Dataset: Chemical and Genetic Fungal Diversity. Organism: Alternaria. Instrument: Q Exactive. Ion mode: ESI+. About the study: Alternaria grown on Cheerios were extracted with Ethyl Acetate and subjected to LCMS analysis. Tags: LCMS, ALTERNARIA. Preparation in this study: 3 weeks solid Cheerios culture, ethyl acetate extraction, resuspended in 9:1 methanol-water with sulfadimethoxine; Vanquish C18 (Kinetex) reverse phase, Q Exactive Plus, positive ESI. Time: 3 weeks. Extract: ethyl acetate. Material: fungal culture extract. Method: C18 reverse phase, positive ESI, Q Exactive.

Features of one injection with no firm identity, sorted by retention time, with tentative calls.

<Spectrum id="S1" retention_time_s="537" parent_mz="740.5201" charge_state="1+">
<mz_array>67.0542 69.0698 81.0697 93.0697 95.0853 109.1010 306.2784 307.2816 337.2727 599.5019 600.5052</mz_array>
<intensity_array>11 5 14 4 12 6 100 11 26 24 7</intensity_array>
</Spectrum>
Ion C41H75NO8P+, likely [M+H]+ of C41H74NO8P; structure open. Class: Glycerophospholipids.
Assigned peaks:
- m/z 599.5019 C39H67O4+
- m/z 337.2727 C21H37O3+
- m/z 306.2784 C20H36NO+
- m/z 109.1010 C8H13+
- m/z 95.0853 C7H11+
- m/z 93.0697 C7H9+
- m/z 81.0697 C6H9+
- m/z 69.0698 C5H9+
- m/z 67.0542 C5H7+
Ranked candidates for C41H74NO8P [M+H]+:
- LNAPE 18:2/N-18:2, CCCCCC=CCC=CCCCCCCCC(=O)NCCOP(=O)(O)OCC(O)COC(=O)CCCCCCCC=CCC=CCCCCC: 30%
- not listed: 70%

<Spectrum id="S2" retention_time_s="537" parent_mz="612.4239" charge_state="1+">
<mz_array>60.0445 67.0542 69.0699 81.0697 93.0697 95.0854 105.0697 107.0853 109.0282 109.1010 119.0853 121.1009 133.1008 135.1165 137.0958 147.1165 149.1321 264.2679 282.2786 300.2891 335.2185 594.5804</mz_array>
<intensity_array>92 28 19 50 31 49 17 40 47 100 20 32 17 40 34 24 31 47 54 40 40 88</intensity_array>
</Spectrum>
Tentative composition C37H58NO6+.
Assigned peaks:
- m/z 300.2891 C18H38NO2+
- m/z 282.2786 C18H36NO+
- m/z 264.2679 C18H34N+
- m/z 149.1321 C11H17+
- m/z 147.1165 C11H15+
- m/z 137.0958 C9H13O+
- m/z 135.1165 C10H15+
- m/z 133.1008 C10H13+
- m/z 119.0853 C9H11+
- m/z 109.1010 C8H13+
- m/z 109.0282 C6H5O2+
- m/z 107.0853 C8H11+
- m/z 105.0697 C8H9+
- m/z 95.0854 C7H11+
- m/z 93.0697 C7H9+
- m/z 81.0697 C6H9+
- m/z 69.0699 C5H9+
- m/z 67.0542 C5H7+
- m/z 60.0445 C2H6NO+

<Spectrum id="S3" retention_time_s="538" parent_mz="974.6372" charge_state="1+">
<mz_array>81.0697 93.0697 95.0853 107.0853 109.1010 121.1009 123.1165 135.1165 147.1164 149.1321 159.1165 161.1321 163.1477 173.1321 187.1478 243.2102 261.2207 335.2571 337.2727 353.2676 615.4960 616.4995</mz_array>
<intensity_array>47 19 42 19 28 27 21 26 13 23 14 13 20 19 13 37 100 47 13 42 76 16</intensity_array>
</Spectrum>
Low-mass fragments fit 173.1321 C13H17+, 163.1477 C12H19+, 161.1321 C12H17+, 159.1165 C12H15+, 149.1321 C11H17+, 147.1164 C11H15+, 135.1165 C10H15+, 123.1165 C9H15+, 109.1010 C8H13+, 107.0853 C8H11+, 95.0853 C7H11+, 93.0697 C7H9+, 81.0697 C6H9+. Formula: undetermined. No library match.

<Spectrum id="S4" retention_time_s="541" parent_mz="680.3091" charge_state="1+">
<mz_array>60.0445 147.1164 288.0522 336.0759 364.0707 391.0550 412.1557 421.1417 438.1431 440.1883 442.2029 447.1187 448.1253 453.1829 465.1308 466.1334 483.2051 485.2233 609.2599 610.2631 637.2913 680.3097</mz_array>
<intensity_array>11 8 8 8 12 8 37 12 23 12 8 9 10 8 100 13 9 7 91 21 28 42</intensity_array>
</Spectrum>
Low-mass fragments fit 147.1164 C11H15+, 60.0445 C2H6NO+. Formula: undetermined. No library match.

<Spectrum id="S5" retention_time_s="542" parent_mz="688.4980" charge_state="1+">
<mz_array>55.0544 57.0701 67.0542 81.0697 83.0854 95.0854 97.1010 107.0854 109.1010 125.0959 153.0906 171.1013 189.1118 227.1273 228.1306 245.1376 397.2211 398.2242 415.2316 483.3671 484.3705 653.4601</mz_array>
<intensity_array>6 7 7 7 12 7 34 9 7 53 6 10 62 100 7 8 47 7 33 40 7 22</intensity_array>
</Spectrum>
Tentative composition C37H70NO10+.
Assigned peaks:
- m/z 653.4601 C37H65O9+
- m/z 483.3671 C28H51O6+
- m/z 415.2316 C21H35O8+
- m/z 245.1376 C12H21O5+
- m/z 227.1273 C12H19O4+
- m/z 189.1118 C9H17O4+
- m/z 171.1013 C9H15O3+
- m/z 153.0906 C9H13O2+
- m/z 125.0959 C8H13O+
- m/z 109.1010 C8H13+
- m/z 107.0854 C8H11+
- m/z 97.1010 C7H13+
- m/z 95.0854 C7H11+
- m/z 83.0854 C6H11+
- m/z 81.0697 C6H9+
- m/z 67.0542 C5H7+
- m/z 57.0701 C4H9+
- m/z 55.0544 C4H7+

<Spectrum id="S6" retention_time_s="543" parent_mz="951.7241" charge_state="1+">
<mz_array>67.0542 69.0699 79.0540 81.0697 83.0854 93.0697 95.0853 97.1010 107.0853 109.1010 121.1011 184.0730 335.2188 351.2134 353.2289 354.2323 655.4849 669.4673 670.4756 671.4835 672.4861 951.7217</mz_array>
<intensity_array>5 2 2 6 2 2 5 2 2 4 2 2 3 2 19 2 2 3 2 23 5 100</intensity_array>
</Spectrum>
Tentative composition C57H100NaO9+.
Assigned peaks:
- m/z 951.7217 C57H100NaO9+ precursor
- m/z 671.4835 C39H68NaO7+
- m/z 669.4673 C39H66NaO7+
- m/z 353.2289 C18H34NaO5+
- m/z 351.2134 C18H32NaO5+
- m/z 335.2188 C18H32NaO4+
- m/z 109.1010 C8H13+
- m/z 107.0853 C8H11+
- m/z 97.1010 C7H13+
- m/z 95.0853 C7H11+
- m/z 93.0697 C7H9+
- m/z 83.0854 C6H11+
- m/z 81.0697 C6H9+
- m/z 79.0540 C6H7+
- m/z 69.0699 C5H9+
- m/z 67.0542 C5H7+

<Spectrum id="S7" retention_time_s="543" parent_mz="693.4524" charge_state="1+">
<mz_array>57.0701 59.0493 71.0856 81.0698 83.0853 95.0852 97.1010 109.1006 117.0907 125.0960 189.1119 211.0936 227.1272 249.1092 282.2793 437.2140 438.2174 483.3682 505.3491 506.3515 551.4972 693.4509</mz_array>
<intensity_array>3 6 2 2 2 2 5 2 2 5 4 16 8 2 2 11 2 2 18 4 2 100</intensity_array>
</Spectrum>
Tentative composition C37H66NaO10+.
Assigned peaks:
- m/z 693.4509 C37H66NaO10+ precursor
- m/z 505.3491 C28H50NaO6+
- m/z 483.3682 C28H51O6+
- m/z 437.2140 C21H34NaO8+
- m/z 249.1092 C12H18NaO4+
- m/z 227.1272 C12H19O4+
- m/z 211.0936 C9H16NaO4+
- m/z 189.1119 C9H17O4+
- m/z 125.0960 C8H13O+
- m/z 117.0907 C6H13O2+
- m/z 109.1006 C8H13+
- m/z 97.1010 C7H13+
- m/z 95.0852 C7H11+
- m/z 83.0853 C6H11+
- m/z 81.0698 C6H9+
- m/z 71.0856 C5H11+
- m/z 59.0493 C3H7O+
- m/z 57.0701 C4H9+

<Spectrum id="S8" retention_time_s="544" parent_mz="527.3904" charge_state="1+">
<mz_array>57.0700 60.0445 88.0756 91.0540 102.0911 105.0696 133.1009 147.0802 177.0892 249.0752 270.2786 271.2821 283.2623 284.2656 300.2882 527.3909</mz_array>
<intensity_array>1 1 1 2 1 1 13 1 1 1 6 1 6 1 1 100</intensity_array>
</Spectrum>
Ion C28H56NaO7+, likely [M+Na]+ of C28H56O7; structure open.
Assigned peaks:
- m/z 527.3909 C28H56NaO7+ precursor
- m/z 283.2623 C18H35O2+
- m/z 147.0802 C10H11O+
- m/z 133.1009 C10H13+
- m/z 105.0696 C8H9+
- m/z 91.0540 C7H7+
- m/z 57.0700 C4H9+
Ranked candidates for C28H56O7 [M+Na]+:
- CCCCCCCCCCCCCCCC(=O)OCCOCCOCCOCCOCCOCC: 34%
- CCCCCCCCCCCCCCCCCC(=O)OCCOCCOCCOCCOCCO: 22%
- not listed: 44%

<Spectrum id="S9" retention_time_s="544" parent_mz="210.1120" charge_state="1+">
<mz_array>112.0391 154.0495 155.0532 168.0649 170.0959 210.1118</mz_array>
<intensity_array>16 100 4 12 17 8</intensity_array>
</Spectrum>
Ion C11H16NO3+, likely [M+H]+ of C11H15NO3; structure open.
Assigned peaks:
- m/z 210.1118 C11H16NO3+ precursor
- m/z 168.0649 C8H10NO3+
- m/z 154.0495 C7H8NO3+
- m/z 112.0391 C5H6NO2+

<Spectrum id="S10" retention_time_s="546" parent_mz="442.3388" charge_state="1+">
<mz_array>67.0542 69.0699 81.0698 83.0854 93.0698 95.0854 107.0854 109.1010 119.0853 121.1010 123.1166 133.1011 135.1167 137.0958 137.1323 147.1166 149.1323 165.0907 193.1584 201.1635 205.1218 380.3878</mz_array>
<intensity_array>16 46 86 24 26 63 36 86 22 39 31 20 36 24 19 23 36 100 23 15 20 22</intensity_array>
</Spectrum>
Ion C29H45O3+, likely [M+H]+ of C29H44O3; structure open. Class: Prenol lipids. The selected precursor is its M+1 isotope peak.

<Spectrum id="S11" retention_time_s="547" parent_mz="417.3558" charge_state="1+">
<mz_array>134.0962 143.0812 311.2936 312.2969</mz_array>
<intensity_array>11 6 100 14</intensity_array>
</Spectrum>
[M+H]+ of C24H48O5; a weak lead is 2-[2-(2-hydroxyethoxy)ethoxy]ethyl octadecanoate, CCCCCCCCCCCCCCCCCC(=O)OCCOCCOCCO or something close to it.
Assigned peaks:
- m/z 311.2936 C20H39O2+
Ranked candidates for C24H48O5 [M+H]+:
- 2-[2-(2-hydroxyethoxy)ethoxy]ethyl octadecanoate, CCCCCCCCCCCCCCCCCC(=O)OCCOCCOCCO: 35%
- 2-[2-(2-hydroxyethoxy)ethoxy]ethyl 16-methylheptadecanoate, CC(C)CCCCCCCCCCCCCCC(=O)OCCOCCOCCO: 13%
- not listed: 52%

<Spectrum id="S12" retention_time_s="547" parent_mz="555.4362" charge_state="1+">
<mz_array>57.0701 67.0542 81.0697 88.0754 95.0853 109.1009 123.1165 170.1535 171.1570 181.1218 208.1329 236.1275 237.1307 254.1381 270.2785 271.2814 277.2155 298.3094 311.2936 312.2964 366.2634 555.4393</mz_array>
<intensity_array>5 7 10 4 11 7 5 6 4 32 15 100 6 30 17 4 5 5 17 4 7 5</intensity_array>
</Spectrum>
Ranked ion formulas (unconfirmed): C31H59N2O6+ (score 0.52, explains 90%). The first would be C31H55NO6 as [M+NH4]+. Assuming C31H59N2O6+: assigned ions: 366.2634 C21H36NO4+, 311.2936 C20H39O2+, 298.3094 C19H40NO+, 277.2155 C18H29O2+, 270.2785 C17H36NO+, 254.1381 C13H20NO4+, 236.1275 C13H18NO3+, 208.1329 C12H18NO2+, 181.1218 C11H17O2+, 170.1535 C10H20NO+, 123.1165 C9H15+, 109.1009 C8H13+, 95.0853 C7H11+, 88.0754 C4H10NO+, 81.0697 C6H9+, 67.0542 C5H7+, 57.0701 C4H9+. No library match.

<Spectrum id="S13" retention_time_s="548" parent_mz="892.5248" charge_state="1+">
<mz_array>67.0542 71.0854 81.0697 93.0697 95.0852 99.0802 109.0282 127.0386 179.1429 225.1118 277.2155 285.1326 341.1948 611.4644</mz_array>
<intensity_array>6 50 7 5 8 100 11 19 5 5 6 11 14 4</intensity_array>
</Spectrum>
Tentative composition C44H78NO17+.
Assigned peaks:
- m/z 341.1948 C18H29O6+
- m/z 285.1326 C14H21O6+
- m/z 277.2155 C18H29O2+
- m/z 225.1118 C12H17O4+
- m/z 179.1429 C12H19O+
- m/z 127.0386 C6H7O3+
- m/z 109.0282 C6H5O2+
- m/z 99.0802 C6H11O+
- m/z 95.0852 C7H11+
- m/z 93.0697 C7H9+
- m/z 81.0697 C6H9+
- m/z 71.0854 C5H11+
- m/z 67.0542 C5H7+

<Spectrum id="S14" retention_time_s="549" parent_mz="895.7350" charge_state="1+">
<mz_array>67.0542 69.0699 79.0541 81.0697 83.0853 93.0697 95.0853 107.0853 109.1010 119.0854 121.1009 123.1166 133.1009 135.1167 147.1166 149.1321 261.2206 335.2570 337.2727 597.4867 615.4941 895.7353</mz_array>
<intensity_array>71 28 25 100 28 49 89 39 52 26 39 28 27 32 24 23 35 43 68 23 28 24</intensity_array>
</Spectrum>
Tentative composition C55H100NaO7+.
Assigned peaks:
- m/z 895.7353 C55H100NaO7+ precursor
- m/z 615.4941 C37H68NaO5+
- m/z 597.4867 C39H65O4+
- m/z 337.2727 C21H37O3+
- m/z 335.2570 C21H35O3+
- m/z 261.2206 C18H29O+
- m/z 149.1321 C11H17+
- m/z 147.1166 C11H15+
- m/z 135.1167 C10H15+
- m/z 133.1009 C10H13+
- m/z 123.1166 C9H15+
- m/z 119.0854 C9H11+
- m/z 109.1010 C8H13+
- m/z 107.0853 C8H11+
- m/z 95.0853 C7H11+
- m/z 93.0697 C7H9+
- m/z 83.0853 C6H11+
- m/z 81.0697 C6H9+
- m/z 79.0541 C6H7+
- m/z 69.0699 C5H9+
- m/z 67.0542 C5H7+

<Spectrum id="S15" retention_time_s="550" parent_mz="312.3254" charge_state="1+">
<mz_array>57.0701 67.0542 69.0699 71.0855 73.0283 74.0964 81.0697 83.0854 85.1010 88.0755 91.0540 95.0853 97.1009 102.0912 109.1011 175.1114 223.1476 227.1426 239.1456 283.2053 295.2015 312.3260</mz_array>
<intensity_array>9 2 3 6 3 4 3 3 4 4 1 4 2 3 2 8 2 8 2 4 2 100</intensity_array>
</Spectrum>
Ion C20H42NO+, likely [M+H]+ of C20H41NO; structure open.
Assigned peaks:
- m/z 312.3260 C20H42NO+ precursor
- m/z 109.1011 C8H13+
- m/z 102.0912 C5H12NO+
- m/z 97.1009 C7H13+
- m/z 95.0853 C7H11+
- m/z 88.0755 C4H10NO+
- m/z 85.1010 C6H13+
- m/z 83.0854 C6H11+
- m/z 81.0697 C6H9+
- m/z 74.0964 C4H12N+
- m/z 71.0855 C5H11+
- m/z 69.0699 C5H9+
- m/z 67.0542 C5H7+
- m/z 57.0701 C4H9+

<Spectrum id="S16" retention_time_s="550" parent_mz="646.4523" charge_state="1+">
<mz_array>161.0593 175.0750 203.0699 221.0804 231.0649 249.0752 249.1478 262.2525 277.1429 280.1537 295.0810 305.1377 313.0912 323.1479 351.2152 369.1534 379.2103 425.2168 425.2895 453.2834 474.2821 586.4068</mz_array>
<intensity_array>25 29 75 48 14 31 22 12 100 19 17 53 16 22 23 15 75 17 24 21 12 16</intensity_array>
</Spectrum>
Formula: undetermined. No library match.

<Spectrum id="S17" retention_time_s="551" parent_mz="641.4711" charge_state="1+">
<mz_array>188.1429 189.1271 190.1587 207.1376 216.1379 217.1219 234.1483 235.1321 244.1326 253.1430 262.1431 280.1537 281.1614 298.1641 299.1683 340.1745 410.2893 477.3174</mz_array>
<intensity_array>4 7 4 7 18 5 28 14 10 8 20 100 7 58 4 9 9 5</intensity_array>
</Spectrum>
Tentative composition C35H65N2O8+.
Assigned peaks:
- m/z 477.3174 C23H45N2O8+
- m/z 410.2893 C23H40NO5+
- m/z 340.1745 C17H26NO6+
- m/z 298.1641 C15H24NO5+
- m/z 280.1537 C15H22NO4+
- m/z 262.1431 C15H20NO3+
- m/z 253.1430 C14H21O4+
- m/z 244.1326 C15H18NO2+
- m/z 235.1321 C14H19O3+
- m/z 234.1483 C14H20NO2+
- m/z 217.1219 C14H17O2+
- m/z 216.1379 C14H18NO+
- m/z 207.1376 C13H19O2+
- m/z 190.1587 C13H20N+
- m/z 189.1271 C13H17O+
- m/z 188.1429 C13H18N+

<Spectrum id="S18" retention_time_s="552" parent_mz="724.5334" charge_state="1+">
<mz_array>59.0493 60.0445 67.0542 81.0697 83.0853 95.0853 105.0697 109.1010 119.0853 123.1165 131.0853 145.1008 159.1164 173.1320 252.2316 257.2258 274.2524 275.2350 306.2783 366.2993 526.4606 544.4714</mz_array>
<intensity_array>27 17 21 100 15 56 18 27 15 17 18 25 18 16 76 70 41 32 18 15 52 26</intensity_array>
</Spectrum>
Probably HexCer 35:4;O3, C41H73NO9, as [M+H]+.
Assigned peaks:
- m/z 544.4714 C35H62NO3+
- m/z 526.4606 C35H60NO2+
- m/z 366.2993 C22H40NO3+
- m/z 306.2783 C20H36NO+
- m/z 274.2524 C19H32N+
- m/z 257.2258 C19H29+
- m/z 252.2316 C16H30NO+
- m/z 173.1320 C13H17+
- m/z 159.1164 C12H15+
- m/z 145.1008 C11H13+
- m/z 131.0853 C10H11+
- m/z 123.1165 C9H15+
- m/z 119.0853 C9H11+
- m/z 109.1010 C8H13+
- m/z 105.0697 C8H9+
- m/z 95.0853 C7H11+
- m/z 83.0853 C6H11+
- m/z 81.0697 C6H9+
- m/z 67.0542 C5H7+
- m/z 60.0445 C2H6NO+
- m/z 59.0493 C3H7O+

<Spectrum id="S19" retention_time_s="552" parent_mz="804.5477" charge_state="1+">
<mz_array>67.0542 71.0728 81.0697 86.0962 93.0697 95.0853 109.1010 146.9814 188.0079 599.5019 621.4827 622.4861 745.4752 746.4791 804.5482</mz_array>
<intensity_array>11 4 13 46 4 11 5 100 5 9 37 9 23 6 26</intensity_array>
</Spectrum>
A weak lead: PC 36:4, C44H80NO8P, [M+Na]+.
Assigned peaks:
- m/z 804.5482 C44H80NNaO8P+ precursor
- m/z 745.4752 C41H71NaO8P+
- m/z 599.5019 C39H67O4+
- m/z 188.0079 C4H8NNaO4P+
- m/z 146.9814 C2H5NaO4P+
- m/z 109.1010 C8H13+
- m/z 95.0853 C7H11+
- m/z 93.0697 C7H9+
- m/z 86.0962 C5H12N+
- m/z 81.0697 C6H9+
- m/z 67.0542 C5H7+

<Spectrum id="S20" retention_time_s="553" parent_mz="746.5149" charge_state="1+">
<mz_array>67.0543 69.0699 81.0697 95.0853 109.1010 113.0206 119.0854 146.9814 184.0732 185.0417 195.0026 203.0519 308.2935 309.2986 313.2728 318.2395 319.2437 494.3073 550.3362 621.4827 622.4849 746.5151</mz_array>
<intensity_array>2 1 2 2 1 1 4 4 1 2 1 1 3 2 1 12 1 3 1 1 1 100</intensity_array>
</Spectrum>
Probably HexCer 35:4;O3, C41H73NO9, as [M+Na]+. Another ion of the same compound would help confirm this.
Assigned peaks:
- m/z 746.5151 C41H73NNaO9+ precursor
- m/z 621.4827 C39H66NaO4+
- m/z 550.3362 C30H48NO8+
- m/z 494.3073 C25H45NNaO7+
- m/z 318.2395 C18H33NNaO2+
- m/z 313.2728 C19H37O3+
- m/z 308.2935 C20H38NO+
- m/z 203.0519 C6H12NaO6+
- m/z 185.0417 C6H10NaO5+
- m/z 184.0732 C10H11NNaO+
- m/z 119.0854 C9H11+
- m/z 113.0206 C3H6NaO3+
- m/z 109.1010 C8H13+
- m/z 95.0853 C7H11+
- m/z 81.0697 C6H9+
- m/z 69.0699 C5H9+
- m/z 67.0543 C5H7+

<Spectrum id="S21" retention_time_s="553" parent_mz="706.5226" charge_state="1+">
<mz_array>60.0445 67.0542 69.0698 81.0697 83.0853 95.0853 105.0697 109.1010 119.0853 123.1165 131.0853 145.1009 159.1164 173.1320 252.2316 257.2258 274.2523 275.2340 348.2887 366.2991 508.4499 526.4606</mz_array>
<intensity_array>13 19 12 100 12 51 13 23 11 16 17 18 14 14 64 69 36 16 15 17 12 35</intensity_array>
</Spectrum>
Tentative composition C39H73NNaO8+. A better scan would help confirm this.
Assigned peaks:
- m/z 366.2991 C22H40NO3+
- m/z 348.2887 C22H38NO2+
- m/z 275.2340 C17H32NaO+
- m/z 274.2523 C19H32N+
- m/z 257.2258 C19H29+
- m/z 252.2316 C16H30NO+
- m/z 173.1320 C13H17+
- m/z 159.1164 C12H15+
- m/z 145.1009 C11H13+
- m/z 131.0853 C10H11+
- m/z 123.1165 C9H15+
- m/z 119.0853 C9H11+
- m/z 109.1010 C8H13+
- m/z 105.0697 C8H9+
- m/z 95.0853 C7H11+
- m/z 83.0853 C6H11+
- m/z 81.0697 C6H9+
- m/z 69.0698 C5H9+
- m/z 67.0542 C5H7+
- m/z 60.0445 C2H6NO+

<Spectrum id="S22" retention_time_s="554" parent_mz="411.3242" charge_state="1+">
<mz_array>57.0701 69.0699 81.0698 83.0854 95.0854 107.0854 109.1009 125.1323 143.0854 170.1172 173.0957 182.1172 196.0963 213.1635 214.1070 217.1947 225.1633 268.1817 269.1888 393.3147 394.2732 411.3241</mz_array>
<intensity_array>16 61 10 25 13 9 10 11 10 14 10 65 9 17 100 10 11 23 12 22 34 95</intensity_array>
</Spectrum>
Tentative composition C28H43O2+. A better scan would help confirm this.
Assigned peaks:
- m/z 411.3241 C28H43O2+ precursor
- m/z 393.3147 C28H41O+
- m/z 269.1888 C19H25O+
- m/z 268.1817 C19H24O+•
- m/z 225.1633 C17H21+
- m/z 217.1947 C16H25+
- m/z 213.1635 C16H21+
- m/z 173.0957 C12H13O+
- m/z 143.0854 C11H11+
- m/z 125.1323 C9H17+
- m/z 109.1009 C8H13+
- m/z 107.0854 C8H11+
- m/z 95.0854 C7H11+
- m/z 83.0854 C6H11+
- m/z 81.0698 C6H9+
- m/z 69.0699 C5H9+
- m/z 57.0701 C4H9+
